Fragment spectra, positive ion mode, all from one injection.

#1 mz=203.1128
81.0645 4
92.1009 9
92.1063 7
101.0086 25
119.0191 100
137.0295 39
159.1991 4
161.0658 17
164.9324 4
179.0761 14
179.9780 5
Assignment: Likely magnesium adduct ion: MgC8H19O4+. It comes off at 2.2 min. CE 30.

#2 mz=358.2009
70.9835 5
92.1030 21
123.9965 6
135.0803 10 C9H11O+
161.0963 19 C11H13O+
186.8828 6
191.1066 100 C12H15O2+ from *C(C)(C)c1ccc(OCC2CO2)cc1
192.1589 6
358.2004 8 precursor
Assignment: Likely Bisphenol A diglycidyl ether, CC(C)(c1ccc(OCC2CO2)cc1)c1ccc(OCC2CO2)cc1 (C21H24O4, [M+NH4]+). Class: Benzene and substituted derivatives. It comes off at 2.0 min. CE 30.
Structure candidates for C21H24O4 [M+NH4]+, most likely first: Bisphenol A diglycidyl ether, CC(C)(c1ccc(OCC2CO2)cc1)c1ccc(OCC2CO2)cc1: 0.87 | not listed: 0.13

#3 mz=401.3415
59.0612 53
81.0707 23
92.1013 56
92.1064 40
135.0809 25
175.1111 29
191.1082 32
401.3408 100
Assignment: The ion is C27H45O2+. A better scan would help confirm this. It comes off at 2.2 min. CE 30.

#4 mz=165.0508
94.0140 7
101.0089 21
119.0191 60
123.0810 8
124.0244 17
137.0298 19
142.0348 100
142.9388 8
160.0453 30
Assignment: Likely magnesium adduct ion: MgC6H9N2O2+. It comes off at 2.0 min. CE 30.

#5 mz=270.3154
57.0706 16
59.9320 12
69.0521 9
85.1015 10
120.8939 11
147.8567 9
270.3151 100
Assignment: The ion is C18H40N+. It comes off at 2.1 min. CE 30.

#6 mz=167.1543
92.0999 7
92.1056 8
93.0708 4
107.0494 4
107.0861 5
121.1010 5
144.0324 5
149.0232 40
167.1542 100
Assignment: Tentative composition C10H19N2+. This spectrum alone may not be enough to confirm it. It comes off at 2.1 min. CE 30.

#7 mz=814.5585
86.0968 5 C5H12N+
184.0733 100 C5H15NO4P+
230.1281 5
239.9269 6
595.4219 6
Assignment: Tentative composition C44H81NO10P+. It comes off at 2.1 min. CE 30.
Structure candidates, most likely first: p-isopgf2-pc, CCCCCCCCCCCCCCCC(=O)OCC(COP(=O)([O-])OCC[N+](C)(C)C)OC(=O)CCCC=CCC1C(O)CC(O)C1C=CC(O)CCCCC as [M+H-H2O]+: 0.27 | CCCCCCCCCCCCCCC=COCC(COP(=O)([O-])OCC[N+](C)(C)C)OC(=O)CCCC=CCC1C(O)CC(=O)C1C=CC(O)CCCCC as [M+H]+: 0.05 | CCC=CCC(O)C=CC1C2CC(OO2)C1CC=CCCCC(=O)OC(COCCCCCCCCCCCCCCCC)COP(=O)([O-])OCC[N+](C)(C)C as [M+H]+: 0.04 | not listed: 0.64

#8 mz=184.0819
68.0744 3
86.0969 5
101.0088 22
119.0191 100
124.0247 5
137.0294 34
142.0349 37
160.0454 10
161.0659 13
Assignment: Likely magnesium adduct ion: MgC7H14NO3+. It comes off at 2.1 min. CE 30.

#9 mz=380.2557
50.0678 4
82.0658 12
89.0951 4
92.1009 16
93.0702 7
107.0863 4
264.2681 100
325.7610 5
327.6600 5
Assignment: The ion is C18H39NO5P+. A better scan would help confirm this. It comes off at 2.0 min. CE 30.

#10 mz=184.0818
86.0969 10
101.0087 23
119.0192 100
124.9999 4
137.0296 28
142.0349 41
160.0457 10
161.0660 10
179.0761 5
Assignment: Likely magnesium adduct ion: MgC7H14NO3+. It comes off at 2.0 min. CE 30.

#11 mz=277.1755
59.9042 6
64.9576 7
92.1023 45
100.0759 37 C5H10NO+
107.0179 8
112.0755 9 C6H10NO+
130.0861 42 C6H12NO2+
165.0552 7
174.1122 85 C8H16NO3+
189.1533 8
219.2553 8
277.1752 100 precursor
Assignment: Tentative composition C12H25N2O5+. It comes off at 2.0 min. CE 30.

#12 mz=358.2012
71.9962 5
92.1008 6
135.0805 15 C9H11O+
161.0960 19 C11H13O+
191.1064 100 C12H15O2+ from *C(C)(C)c1ccc(OCC2CO2)cc1
195.8197 6
358.1992 9 precursor
Assignment: Likely Bisphenol A diglycidyl ether, CC(C)(c1ccc(OCC2CO2)cc1)c1ccc(OCC2CO2)cc1 (C21H24O4, [M+NH4]+). Class: Benzene and substituted derivatives. It comes off at 2.2 min. CE 30.
Structure candidates for C21H24O4 [M+NH4]+, most likely first: Bisphenol A diglycidyl ether, CC(C)(c1ccc(OCC2CO2)cc1)c1ccc(OCC2CO2)cc1: 0.89 | not listed: 0.11

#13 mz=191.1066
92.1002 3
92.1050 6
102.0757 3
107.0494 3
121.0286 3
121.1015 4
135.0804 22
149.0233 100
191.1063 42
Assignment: The ion is C12H15O2+. This ion alone may not settle the call. Much of the strong signal is not assigned to this ion. It comes off at 2.1 min. CE 30.

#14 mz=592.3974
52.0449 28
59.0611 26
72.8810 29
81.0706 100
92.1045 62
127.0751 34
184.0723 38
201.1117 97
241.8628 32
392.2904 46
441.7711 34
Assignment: Likely the lipid PC 22:1 (C30H59NO8P, [M]+). It comes off at 2.2 min. CE 30.

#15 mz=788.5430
72.9088 2
86.0969 7 C5H12N+
92.1020 5
125.0001 2
184.0732 100 C5H15NO4P+
317.9334 2
683.6035 3
788.5439 3 precursor
Assignment: Likely the lipid PS 36:2 (C42H78NO10P, [M+H]+). It comes off at 2.1 min. CE 30.

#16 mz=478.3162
59.0611 5
117.0907 7 C6H13O2+
135.0804 43 C9H11O+
157.8041 6
209.1171 100 C12H17O3+
251.1638 21
291.6913 6
348.3024 5
399.0562 6
Assignment: Tentatively CC(C)OCC(O)COc1ccc(C(C)(C)c2ccc(OCC(O)COC(C)C)cc2)cc1 (C27H40O6, [M+NH4]+). Class: Benzene and substituted derivatives. It comes off at 2.0 min. CE 30.
Structure candidates for C27H40O6 [M+NH4]+, most likely first: CC(C)OCC(O)COc1ccc(C(C)(C)c2ccc(OCC(O)COC(C)C)cc2)cc1: 0.59 | not listed: 0.41

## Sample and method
Sample origin: Homo sapiens
Instrument: Thermo Q Exactive Orbitrap
Sample: extract: MeOH:MeCN:H2O (5:3:2); method: lipidomics, positive mode; material: cultured CD34+-derived reticulocytes
Title: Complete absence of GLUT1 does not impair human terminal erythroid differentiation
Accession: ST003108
